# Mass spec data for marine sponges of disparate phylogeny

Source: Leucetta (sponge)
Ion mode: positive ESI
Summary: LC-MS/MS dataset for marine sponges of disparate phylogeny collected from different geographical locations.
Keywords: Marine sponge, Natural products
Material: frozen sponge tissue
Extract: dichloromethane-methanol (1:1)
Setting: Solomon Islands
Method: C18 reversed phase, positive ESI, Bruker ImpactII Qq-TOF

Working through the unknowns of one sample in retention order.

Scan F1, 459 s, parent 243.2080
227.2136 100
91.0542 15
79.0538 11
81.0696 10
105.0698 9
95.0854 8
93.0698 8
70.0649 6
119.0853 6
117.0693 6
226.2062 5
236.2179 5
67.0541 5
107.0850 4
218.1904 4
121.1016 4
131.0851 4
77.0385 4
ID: Fragments with one fitting formula: 95.0854 C7H11+, 93.0698 C7H9+, 81.0696 C6H9+, 79.0538 C6H7+, 70.0649 C4H8N+. Formula: undetermined. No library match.

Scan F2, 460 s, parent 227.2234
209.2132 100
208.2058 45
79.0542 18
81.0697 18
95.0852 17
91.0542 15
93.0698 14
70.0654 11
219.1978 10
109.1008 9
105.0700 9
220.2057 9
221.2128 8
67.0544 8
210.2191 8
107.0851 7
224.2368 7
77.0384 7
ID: Neutral losses: H2O to 209.2132. Fragments with one fitting formula: 70.0654 C4H8N+. Formula: undetermined. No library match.

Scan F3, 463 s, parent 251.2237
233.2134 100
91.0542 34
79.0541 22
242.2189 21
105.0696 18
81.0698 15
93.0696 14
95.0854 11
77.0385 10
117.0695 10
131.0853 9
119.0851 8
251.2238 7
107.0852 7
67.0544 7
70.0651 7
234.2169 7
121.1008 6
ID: Neutral losses: H2O to 233.2134. Fragments with one fitting formula: 70.0651 C4H8N+. Formula: undetermined. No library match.
